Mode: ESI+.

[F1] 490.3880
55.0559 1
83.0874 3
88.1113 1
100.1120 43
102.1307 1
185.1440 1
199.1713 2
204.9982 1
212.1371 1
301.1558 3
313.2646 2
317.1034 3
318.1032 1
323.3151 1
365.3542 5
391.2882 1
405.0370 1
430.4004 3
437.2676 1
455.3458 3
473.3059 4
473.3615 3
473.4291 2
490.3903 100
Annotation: Candidate ion formulas, none certain: C30H52NO4+ (35% of fragment height). Small ions: 100.1120 C6H14N+. Observed at 340 s.

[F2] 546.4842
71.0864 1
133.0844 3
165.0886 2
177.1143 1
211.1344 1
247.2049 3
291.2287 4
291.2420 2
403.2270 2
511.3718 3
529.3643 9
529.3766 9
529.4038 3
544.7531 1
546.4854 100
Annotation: Ion formula C33H65NNaO3+; adduct and structure open. This ion alone may not settle the call. Observed at 395 s.

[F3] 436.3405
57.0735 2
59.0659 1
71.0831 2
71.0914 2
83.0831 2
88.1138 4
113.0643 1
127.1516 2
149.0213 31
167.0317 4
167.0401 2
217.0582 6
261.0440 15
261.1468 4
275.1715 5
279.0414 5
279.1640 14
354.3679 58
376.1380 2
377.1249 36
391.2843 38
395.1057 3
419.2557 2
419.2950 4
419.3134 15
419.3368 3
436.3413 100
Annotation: Best ion formula, uncertain: C26H46NO4+. The call may need more than this one scan. Observed at 402 s.

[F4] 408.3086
113.1345 4
149.0223 100 C8H5O3+
167.0329 21 C8H7O4+
261.1439 6
279.1583 15 C16H23O4+
391.2818 97 C24H39O4+ (loss of NH3)
391.3555 2
408.3066 5 C24H42NO4+ (precursor)
Annotation: Likely formula C24H38O4 ([M+NH4]+, ion C24H42NO4+). Class: Benzene and substituted derivatives. Confidence 0.87. Observed at 412 s.
Ranked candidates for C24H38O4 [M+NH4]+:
Bis(2-ethylhexyl) terephthalate, CCCCC(CC)COC(=O)c1ccc(C(=O)OCC(CC)CCCC)cc1, p=30%
bis(2-ethylhexyl) benzene-1,3-dicarboxylate, CCCCC(CC)COC(=O)c1cccc(C(=O)OCC(CC)CCCC)c1, p=9%
dioctyl benzene-1,4-dicarboxylate, CCCCCCCCOC(=O)c1ccc(C(=O)OCCCCCCCC)cc1, p=6%
bis(6-methylheptyl) benzene-1,3-dicarboxylate, CC(C)CCCCCOC(=O)c1cccc(C(=O)OCCCCCC(C)C)c1, p=4%
dioctyl benzene-1,3-dicarboxylate, CCCCCCCCOC(=O)c1cccc(C(=O)OCCCCCCCC)c1, p=4%
something else, p=47%

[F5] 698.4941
88.1126 33
119.0858 10 C9H11+
267.2657 11 C18H35O+
395.3174 5
413.3255 32 C24H45O5+
529.3925 21
547.3979 63 C33H55O6+
611.3606 3
611.3900 3
681.4718 100 C42H65O7+ (loss of NH3)
Annotation: Best ion formula, uncertain: C42H68NO7+. Confidence 0.64. Observed at 353 s.

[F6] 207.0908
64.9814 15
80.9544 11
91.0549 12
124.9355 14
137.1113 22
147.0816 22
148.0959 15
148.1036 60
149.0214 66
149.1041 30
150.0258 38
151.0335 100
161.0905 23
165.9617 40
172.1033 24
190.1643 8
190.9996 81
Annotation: Small ions: 148.0959 C6H14NO3+, 91.0549 C7H7+. Observed at 284 s.

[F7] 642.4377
105.0703 11 C8H9+
385.2941 6 C22H41O5+
505.3514 7 C30H49O6+
519.3311 3
625.4090 100 C38H57O7+ (loss of NH3)
642.4362 55 C38H60NO7+ (precursor)
Annotation: Best ion formula, uncertain: C38H60NO7+. Confidence 0.51. Observed at 295 s.
Ranked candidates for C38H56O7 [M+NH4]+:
CCCCCCCCCCCCCCCC(=O)OCC(O)C1OC(c2ccc(C)cc2)OC2COC(c3ccc(C)cc3)OC21 (in silico), p=10%
something else, p=90%

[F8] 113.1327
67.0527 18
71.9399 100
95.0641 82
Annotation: Best ion formula, uncertain: C8H17+. Observed at 228 s.

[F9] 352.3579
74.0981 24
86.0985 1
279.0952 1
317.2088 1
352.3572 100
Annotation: Best ion formula, uncertain: C23H46NO+. This scan alone may not settle the call. Observed at 302 s.

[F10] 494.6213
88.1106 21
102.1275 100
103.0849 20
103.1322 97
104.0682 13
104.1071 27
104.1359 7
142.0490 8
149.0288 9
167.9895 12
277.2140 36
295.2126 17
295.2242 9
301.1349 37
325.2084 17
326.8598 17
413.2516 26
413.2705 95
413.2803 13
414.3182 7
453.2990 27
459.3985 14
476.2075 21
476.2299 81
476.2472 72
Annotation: Small ions: 142.0490 C6H8NO3+, 104.1071 C5H14NO+, 102.1275 C6H16N+. Observed at 324 s.

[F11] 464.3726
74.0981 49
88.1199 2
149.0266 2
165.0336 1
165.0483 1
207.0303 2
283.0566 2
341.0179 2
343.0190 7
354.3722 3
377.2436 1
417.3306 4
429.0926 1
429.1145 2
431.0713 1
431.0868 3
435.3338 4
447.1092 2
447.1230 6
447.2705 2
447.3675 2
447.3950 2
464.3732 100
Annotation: Best ion formula, uncertain: C28H50NO4+. This scan alone may not settle the call. Observed at 395 s.

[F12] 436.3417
57.0708 1
88.1139 1
113.1333 1
149.0226 27 C8H5O3+
167.0315 4
217.0524 1
235.0677 1
261.0474 5
261.1425 2
275.1562 1
279.1530 5
279.1754 1
293.1715 1
377.1273 12
378.1238 1
383.3426 1
391.2814 39 C24H39O4+ (loss of C2H7N)
395.1157 1
419.3082 2
419.3300 2
419.3711 4
436.3402 100 C26H46NO4+ (precursor)
Annotation: Best ion formula, uncertain: C26H46NO4+. The call may need more than this one scan. Confidence 0.64. Observed at 230 s.

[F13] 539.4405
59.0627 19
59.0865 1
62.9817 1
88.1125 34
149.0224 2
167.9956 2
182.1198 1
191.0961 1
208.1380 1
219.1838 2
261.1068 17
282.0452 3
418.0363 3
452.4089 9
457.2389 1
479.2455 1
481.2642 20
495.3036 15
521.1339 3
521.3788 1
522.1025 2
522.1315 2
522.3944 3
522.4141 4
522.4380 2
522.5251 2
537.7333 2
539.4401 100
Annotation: Mass differences fit NH3 to 522.4141. Small ions: 88.1125 C5H14N+. Observed at 337 s.

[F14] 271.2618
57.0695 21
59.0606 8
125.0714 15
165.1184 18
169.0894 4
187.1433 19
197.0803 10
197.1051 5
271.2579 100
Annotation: Small ions: 59.0606 C2H7N2+, 57.0695 C4H9+. Observed at 192 s.

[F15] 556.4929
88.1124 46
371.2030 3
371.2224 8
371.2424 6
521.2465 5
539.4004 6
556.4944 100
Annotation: Candidate ion formulas, none certain: C33H66NO5+ (37% of fragment height). Small ions: 88.1124 C5H14N+. Observed at 345 s.

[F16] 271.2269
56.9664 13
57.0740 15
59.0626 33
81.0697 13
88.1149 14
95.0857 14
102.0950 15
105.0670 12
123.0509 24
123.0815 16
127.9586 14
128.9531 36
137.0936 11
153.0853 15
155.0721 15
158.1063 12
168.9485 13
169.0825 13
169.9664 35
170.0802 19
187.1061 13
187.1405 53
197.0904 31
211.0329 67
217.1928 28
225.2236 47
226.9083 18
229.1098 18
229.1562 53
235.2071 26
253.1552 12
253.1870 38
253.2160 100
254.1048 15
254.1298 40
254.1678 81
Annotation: Ion formula C16H31O3+; adduct and structure open. Observed at 229 s.

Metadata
Organism: Homo sapiens
Study design: Plasma from bariatric weight loss clinic patients with different glycemic status (normoglycemic, pre-diabetic, diabetic) and with or without neuropathy was profiled by untargeted metabolomics. The design allows comparing glycemic groups and neuropathy status.
This injection: material: lipid standards; run type: standard; method: reversed-phase LC-MS positive mode QTOF
Project: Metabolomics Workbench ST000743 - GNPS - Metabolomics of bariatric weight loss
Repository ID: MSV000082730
